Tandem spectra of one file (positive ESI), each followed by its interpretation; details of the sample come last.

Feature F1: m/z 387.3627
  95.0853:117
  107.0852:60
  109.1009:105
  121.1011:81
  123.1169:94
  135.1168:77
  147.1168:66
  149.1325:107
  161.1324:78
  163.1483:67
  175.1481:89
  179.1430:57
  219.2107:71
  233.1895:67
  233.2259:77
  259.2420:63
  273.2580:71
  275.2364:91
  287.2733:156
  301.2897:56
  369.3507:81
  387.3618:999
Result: Likely formula C27H46O ([M+H]+, ion C27H47O+). Class: Steroids and steroid derivatives. Estimated probability 0.87. Retention time: 34.9 min.
Possible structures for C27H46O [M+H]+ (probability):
  CC(C)CCCC(C)C1CCC2C3CCC4CC(O)CCC4(C)C3=CCC12C 0.11
  other 0.89
Annotated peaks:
  387.3618: precursor
  369.3507: C27H45+ loss of H2O
  301.2897: C22H37+ loss of C5H10O
  287.2733: C21H35+
  275.2364: C19H31O+
  273.2580: C20H33+
  259.2420: C19H31+
  233.2259: C17H29+
  233.1895: C16H25O+
  219.2107: C16H27+
  179.1430: C12H19O+
  175.1481: C13H19+
  163.1483: C12H19+
  161.1324: C12H17+
  149.1325: C11H17+
  147.1168: C11H15+
  135.1168: C10H15+
  123.1169: C9H15+
  121.1011: C9H13+
  109.1009: C8H13+
  107.0852: C8H11+
  95.0853: C7H11+

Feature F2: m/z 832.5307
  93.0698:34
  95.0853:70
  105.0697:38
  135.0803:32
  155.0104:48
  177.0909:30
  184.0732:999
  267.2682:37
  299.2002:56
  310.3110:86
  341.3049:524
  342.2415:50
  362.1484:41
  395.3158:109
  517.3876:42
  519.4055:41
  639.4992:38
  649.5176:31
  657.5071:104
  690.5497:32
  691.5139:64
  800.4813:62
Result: Tentative composition C43H79NO12P+. Estimated probability 0.74. Retention time: 35.0 min.
Annotated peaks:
  691.5139: C41H71O8+
  519.4055: C32H55O5+
  517.3876: C32H53O5+
  395.3158: C24H43O4+
  341.3049: C21H41O3+
  310.3110: C20H40NO+
  299.2002: C20H27O2+
  184.0732: C5H15NO4P+
  155.0104: C3H8O5P+
  95.0853: C7H11+

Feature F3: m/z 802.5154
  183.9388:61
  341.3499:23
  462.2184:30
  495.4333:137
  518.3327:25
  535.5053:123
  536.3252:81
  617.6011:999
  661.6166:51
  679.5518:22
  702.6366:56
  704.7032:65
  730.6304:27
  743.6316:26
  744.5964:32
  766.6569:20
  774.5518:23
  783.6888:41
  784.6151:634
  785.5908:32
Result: Ion formula C42H77NO11P+; adduct and structure open. A better scan would help confirm this. Much of the strong signal is not assigned to this ion. Retention time: 35.1 min.

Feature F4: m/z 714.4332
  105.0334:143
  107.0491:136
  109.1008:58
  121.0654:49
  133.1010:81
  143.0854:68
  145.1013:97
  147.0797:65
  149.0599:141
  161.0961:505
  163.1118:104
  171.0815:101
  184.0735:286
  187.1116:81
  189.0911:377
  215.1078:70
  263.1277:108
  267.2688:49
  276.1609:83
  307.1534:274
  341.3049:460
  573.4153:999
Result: Tentative composition C37H65NO10P+. Estimated probability 0.54. Retention time: 35.3 min.
Annotated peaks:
  573.4153: C35H57O6+
  341.3049: C21H41O3+
  307.1534: C17H23O5+
  276.1609: C16H22NO3+
  267.2688: C18H35O+
  263.1277: C15H19O4+
  215.1078: C14H15O2+
  189.0911: C12H13O2+
  187.1116: C13H15O+
  184.0735: C5H15NO4P+
  171.0815: C12H11O+
  163.1118: C11H15O+
  161.0961: C11H13O+
  149.0599: C9H9O2+
  147.0797: C10H11O+
  145.1013: C11H13+
  143.0854: C11H11+
  133.1010: C10H13+
  121.0654: C8H9O+
  109.1008: C8H13+
  107.0491: C7H7O+
  105.0334: C7H5O+

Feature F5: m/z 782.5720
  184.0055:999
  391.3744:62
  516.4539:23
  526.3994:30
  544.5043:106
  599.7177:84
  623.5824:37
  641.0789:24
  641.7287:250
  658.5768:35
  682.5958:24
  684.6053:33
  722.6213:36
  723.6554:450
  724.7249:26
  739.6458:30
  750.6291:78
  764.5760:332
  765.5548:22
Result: Tentative composition C44H81NO8P+. A better scan would help confirm this. Retention time: 35.5 min.

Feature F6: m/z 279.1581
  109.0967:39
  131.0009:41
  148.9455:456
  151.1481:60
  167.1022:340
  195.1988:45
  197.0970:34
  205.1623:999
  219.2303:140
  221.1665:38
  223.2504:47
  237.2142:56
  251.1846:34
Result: Tentative composition C16H23O4+. A better scan would help confirm this. Much of the strong signal is not assigned to this ion. Retention time: 35.5 min.

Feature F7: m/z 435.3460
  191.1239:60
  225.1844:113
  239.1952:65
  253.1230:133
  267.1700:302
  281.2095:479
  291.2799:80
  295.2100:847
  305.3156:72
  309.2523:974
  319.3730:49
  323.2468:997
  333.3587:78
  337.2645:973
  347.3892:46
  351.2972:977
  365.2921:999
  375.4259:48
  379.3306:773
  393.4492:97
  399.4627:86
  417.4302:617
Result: Tentative composition C27H47O4+. A better scan would help confirm this. Much of the strong signal is not assigned to this ion. Retention time: 35.6 min.

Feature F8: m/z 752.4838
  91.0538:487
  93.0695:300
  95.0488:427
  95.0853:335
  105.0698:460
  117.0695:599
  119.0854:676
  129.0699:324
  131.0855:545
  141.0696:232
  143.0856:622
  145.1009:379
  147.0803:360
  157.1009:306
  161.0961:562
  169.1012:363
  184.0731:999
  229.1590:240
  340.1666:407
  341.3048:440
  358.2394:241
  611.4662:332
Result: Tentative composition C41H71NO9P+. Estimated probability 0.69. Retention time: 35.7 min.
Annotated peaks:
  611.4662: C39H63O5+
  358.2394: C22H32NO3+
  341.3048: C21H41O3+
  340.1666: C17H27NO4P+
  229.1590: C16H21O+
  184.0731: C5H15NO4P+
  169.1012: C13H13+
  161.0961: C11H13O+
  157.1009: C12H13+
  147.0803: C10H11O+
  145.1009: C11H13+
  143.0856: C11H11+
  141.0696: C11H9+
  131.0855: C10H11+
  129.0699: C10H9+
  119.0854: C9H11+
  117.0695: C9H9+
  105.0698: C8H9+
  95.0853: C7H11+
  95.0488: C6H7O+
  93.0695: C7H9+
  91.0538: C7H7+

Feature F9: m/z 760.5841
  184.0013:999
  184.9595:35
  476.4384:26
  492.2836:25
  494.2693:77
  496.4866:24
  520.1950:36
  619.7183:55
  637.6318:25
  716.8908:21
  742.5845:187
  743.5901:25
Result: Tentative composition C42H83NO8P+. Class: Glycerophospholipids. Estimated probability 0.85. Retention time: 35.7 min.
Annotated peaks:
  184.0013: C3H7NO6P+

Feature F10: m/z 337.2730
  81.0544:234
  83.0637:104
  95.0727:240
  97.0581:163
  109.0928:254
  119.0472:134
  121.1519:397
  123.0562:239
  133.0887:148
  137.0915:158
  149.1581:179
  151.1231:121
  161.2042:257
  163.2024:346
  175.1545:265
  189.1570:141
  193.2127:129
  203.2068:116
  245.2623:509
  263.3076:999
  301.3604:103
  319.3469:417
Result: Ion formula C21H37O3+; adduct and structure open. A better scan would help confirm this. Much of the strong signal is not assigned to this ion. Retention time: 35.8 min.

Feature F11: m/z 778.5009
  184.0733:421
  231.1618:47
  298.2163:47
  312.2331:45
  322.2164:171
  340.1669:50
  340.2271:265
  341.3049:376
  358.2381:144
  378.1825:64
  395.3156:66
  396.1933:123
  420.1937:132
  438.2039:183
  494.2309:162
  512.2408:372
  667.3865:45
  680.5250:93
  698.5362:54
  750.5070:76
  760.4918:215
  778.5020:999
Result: Tentative composition C43H73NO9P+. Estimated probability 0.74. Retention time: 35.9 min.
Annotated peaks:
  778.5020: precursor
  760.4918: C43H71NO8P+ loss of H2O
  750.5070: C42H73NO8P+ loss of CO
  698.5362: C43H72NO6+ loss of HPO3
  680.5250: C43H70NO5+ loss of H3PO4
  667.3865: C35H58NO9P+•
  512.2408: C25H39NO8P+
  494.2309: C25H37NO7P+
  438.2039: C22H33NO6P+
  395.3156: C24H43O4+
  378.1825: C20H29NO4P+
  358.2381: C22H32NO3+
  341.3049: C21H41O3+
  340.2271: C22H30NO2+
  340.1669: C17H27NO4P+
  322.2164: C22H28NO+
  312.2331: C21H30NO+
  298.2163: C20H28NO+
  231.1618: C15H21NO+•
  184.0733: C5H15NO4P+

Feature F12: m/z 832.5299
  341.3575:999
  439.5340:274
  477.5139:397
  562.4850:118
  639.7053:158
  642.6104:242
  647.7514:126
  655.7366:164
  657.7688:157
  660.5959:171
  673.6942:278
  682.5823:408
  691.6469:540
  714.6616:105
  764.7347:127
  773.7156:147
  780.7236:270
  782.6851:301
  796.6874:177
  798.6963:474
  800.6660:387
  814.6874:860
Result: Tentative composition C43H79NO12P+. A better scan would help confirm this. Much of the strong signal is not assigned to this ion. Retention time: 36.0 min.

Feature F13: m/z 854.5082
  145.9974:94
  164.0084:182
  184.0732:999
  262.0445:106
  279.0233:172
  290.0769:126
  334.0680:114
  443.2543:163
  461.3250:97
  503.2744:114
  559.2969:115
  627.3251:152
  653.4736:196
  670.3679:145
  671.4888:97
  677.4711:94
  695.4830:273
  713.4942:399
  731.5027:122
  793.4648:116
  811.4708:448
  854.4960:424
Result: Tentative composition C43H78NNaO12P+. This ion alone may not settle the call. Estimated probability 0.59. Retention time: 36.6 min.
Annotated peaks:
  811.4708: C41H73NaO12P+ loss of C2H5N
  793.4648: C41H71NaO11P+ loss of C2H7NO
  713.4942: C41H70NaO8+
  279.0233: C7H13NaO8P+
  262.0445: C7H14NNaO6P+
  164.0084: C2H8NNaO4P+
  145.9974: C2H6NNaO3P+

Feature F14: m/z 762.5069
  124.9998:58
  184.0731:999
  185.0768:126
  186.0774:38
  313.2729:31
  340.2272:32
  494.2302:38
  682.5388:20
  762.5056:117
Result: Tentative composition C41H74NNaO8P+. Class: Glycerophospholipids. Estimated probability 0.78. Retention time: 36.7 min.

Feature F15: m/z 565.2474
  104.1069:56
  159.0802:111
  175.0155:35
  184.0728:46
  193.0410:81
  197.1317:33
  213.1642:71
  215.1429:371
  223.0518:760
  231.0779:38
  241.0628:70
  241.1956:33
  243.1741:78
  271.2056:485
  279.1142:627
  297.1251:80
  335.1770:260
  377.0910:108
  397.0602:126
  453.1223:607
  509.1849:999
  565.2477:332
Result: Tentative composition C29H43O7P2+. Estimated probability 0.58. Retention time: 36.8 min.
Annotated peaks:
  565.2477: precursor
  509.1849: C25H35O7P2+ loss of C4H8
  453.1223: C21H27O7P2+
  397.0602: C17H19O7P2+
  377.0910: C15H23O7P2+
  335.1770: C19H28O3P+
  297.1251: C15H22O4P+
  279.1142: C15H20O3P+
  271.2056: C19H27O+
  243.1741: C17H23O+
  241.0628: C11H14O4P+
  223.0518: C11H12O3P+
  215.1429: C15H19O+
  213.1642: C16H21+
  159.0802: C11H11O+

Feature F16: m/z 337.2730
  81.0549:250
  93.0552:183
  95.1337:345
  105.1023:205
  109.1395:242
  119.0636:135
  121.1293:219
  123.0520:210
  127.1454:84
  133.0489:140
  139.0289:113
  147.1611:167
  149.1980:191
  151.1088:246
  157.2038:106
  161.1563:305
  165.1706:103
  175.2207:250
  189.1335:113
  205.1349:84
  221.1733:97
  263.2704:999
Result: Tentative composition C21H37O3+. Much of the strong signal is not assigned to this ion. Retention time: 36.9 min.

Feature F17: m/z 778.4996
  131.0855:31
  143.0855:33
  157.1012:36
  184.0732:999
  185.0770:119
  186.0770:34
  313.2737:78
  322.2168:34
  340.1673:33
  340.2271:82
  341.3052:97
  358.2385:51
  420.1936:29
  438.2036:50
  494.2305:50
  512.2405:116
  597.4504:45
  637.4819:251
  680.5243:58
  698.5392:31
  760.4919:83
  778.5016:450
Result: Tentative composition C43H73NO9P+. Estimated probability 0.54. Retention time: 36.9 min.
Annotated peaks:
  778.5016: precursor
  760.4919: C43H71NO8P+ loss of H2O
  680.5243: C43H70NO5+ loss of H3PO4
  637.4819: C41H65O5+
  512.2405: C25H39NO8P+
  494.2305: C25H37NO7P+
  438.2036: C22H33NO6P+
  358.2385: C22H32NO3+
  341.3052: C21H41O3+
  340.2271: C22H30NO2+
  313.2737: C19H37O3+
  184.0732: C5H15NO4P+

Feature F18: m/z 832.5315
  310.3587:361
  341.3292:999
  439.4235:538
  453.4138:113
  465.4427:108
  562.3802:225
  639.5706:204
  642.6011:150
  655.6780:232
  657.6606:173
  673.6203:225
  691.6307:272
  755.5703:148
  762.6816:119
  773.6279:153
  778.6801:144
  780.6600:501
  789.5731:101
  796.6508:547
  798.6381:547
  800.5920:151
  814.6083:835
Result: Tentative composition C43H79NO12P+. A better scan would help confirm this. Much of the strong signal is not assigned to this ion. Retention time: 37.1 min.

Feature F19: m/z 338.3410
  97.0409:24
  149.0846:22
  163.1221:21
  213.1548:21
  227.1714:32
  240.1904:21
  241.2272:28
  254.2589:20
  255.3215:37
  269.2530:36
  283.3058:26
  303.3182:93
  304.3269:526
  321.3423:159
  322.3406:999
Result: Tentative composition C22H44NO+. A better scan would help confirm this. Much of the strong signal is not assigned to this ion. Retention time: 37.2 min.

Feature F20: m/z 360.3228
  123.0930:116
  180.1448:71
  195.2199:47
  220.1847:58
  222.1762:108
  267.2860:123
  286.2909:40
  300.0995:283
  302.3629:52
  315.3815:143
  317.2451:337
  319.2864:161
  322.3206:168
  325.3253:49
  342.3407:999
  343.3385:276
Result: Tentative composition C22H43NNaO+. This ion alone may not settle the call. Much of the strong signal is not assigned to this ion. Retention time: 37.3 min.

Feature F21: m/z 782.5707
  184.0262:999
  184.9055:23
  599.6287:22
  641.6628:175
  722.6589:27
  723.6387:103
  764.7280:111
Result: Tentative composition C44H81NO8P+. A better scan would help confirm this. Much of the strong signal is not assigned to this ion. Retention time: 37.5 min.

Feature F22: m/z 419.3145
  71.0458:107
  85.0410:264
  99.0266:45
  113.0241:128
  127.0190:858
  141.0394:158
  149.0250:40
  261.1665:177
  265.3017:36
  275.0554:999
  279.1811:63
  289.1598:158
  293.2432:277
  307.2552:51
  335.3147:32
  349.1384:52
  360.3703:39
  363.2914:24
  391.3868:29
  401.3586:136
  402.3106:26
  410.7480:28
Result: Ion formula C26H43O4+; adduct and structure open. A better scan would help confirm this. Much of the strong signal is not assigned to this ion. Retention time: 37.7 min.

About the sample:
Sample origin: Papio anubis
Acquired on: LTQ Orbitrap Velos (Thermo Scientific)
Material: fetal cardiac tissue
Data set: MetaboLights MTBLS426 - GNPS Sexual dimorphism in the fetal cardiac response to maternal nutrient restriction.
Keywords: Papio anubis
